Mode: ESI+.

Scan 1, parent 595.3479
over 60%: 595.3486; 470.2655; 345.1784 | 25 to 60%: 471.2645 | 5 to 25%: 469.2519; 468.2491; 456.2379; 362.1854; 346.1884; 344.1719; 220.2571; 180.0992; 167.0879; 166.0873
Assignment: Tentative composition C33H47N4O6+. Likely class: Tetrapyrroles and derivatives. Retention time: 251 s.
Fragment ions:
- m/z 595.3486 precursor
- m/z 470.2655 C31H36NO3+
- m/z 456.2379 C26H34NO6+
- m/z 362.1854 C22H24N3O2+
- m/z 346.1884 C22H24N3O+
- m/z 345.1784 C19H25N2O4+
- m/z 344.1719 C19H24N2O4+•

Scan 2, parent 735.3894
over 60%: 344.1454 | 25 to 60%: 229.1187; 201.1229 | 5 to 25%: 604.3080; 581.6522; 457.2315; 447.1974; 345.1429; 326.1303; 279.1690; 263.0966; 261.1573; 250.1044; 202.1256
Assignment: C35H55N6O11+; most likely C35H54N6O11 as [M+H]+. No structure assigned. This scan alone may not settle the call. Retention time: 258 s.
Fragment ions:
- m/z 457.2315 C25H33N2O6+
- m/z 279.1690 C15H23N2O3+
- m/z 263.0966 C8H15N4O6+
- m/z 229.1187 C11H13N6+
- m/z 201.1229 C9H17N2O3+

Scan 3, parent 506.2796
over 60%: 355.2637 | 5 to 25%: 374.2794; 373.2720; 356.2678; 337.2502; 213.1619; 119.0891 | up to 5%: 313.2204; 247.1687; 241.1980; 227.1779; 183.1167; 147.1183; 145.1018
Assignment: C24H44NO8S+; most likely C24H40O8S as [M+NH4]+. No structure assigned. Likely class: Steroids and steroid derivatives. This scan alone may not settle the call. Retention time: 278 s.
Ranked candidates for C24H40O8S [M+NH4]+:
- Cholic acid 3-sulfate, CC(CCC(=O)O)C1CCC2C3C(O)CC4CC(OS(=O)(=O)O)CCC4(C)C3CC(O)C12C, p=0.18
- CC(CCC(=O)OS(=O)(=O)O)C1CCC2C3C(O)CC4CC(O)CCC4(C)C3CC(O)C12C, p=0.03
- something else, p=0.79
Fragment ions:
- m/z 355.2637 C21H39O2S+
- m/z 213.1619 C16H21+
- m/z 119.0891 C6H15S+

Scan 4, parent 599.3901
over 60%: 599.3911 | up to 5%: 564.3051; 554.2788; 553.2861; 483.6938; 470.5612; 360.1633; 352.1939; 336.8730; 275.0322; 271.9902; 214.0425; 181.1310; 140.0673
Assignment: The ion is C34H56NaO7+. This ion alone may not settle the call. Retention time: 374 s.

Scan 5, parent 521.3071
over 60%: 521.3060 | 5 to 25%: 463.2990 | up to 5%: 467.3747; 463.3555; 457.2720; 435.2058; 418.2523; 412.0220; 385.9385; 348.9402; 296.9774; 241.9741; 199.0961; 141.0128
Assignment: Tentative composition C27H46NaO8+. Retention time: 422 s.

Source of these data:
Organism or sample type: Mus musculus
Mass spectrometer: impact
Health: colorectal cancer
Material: caecum tissue
Method: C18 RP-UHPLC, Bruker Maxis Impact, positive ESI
Extract: methanol-water (1:1)
Title: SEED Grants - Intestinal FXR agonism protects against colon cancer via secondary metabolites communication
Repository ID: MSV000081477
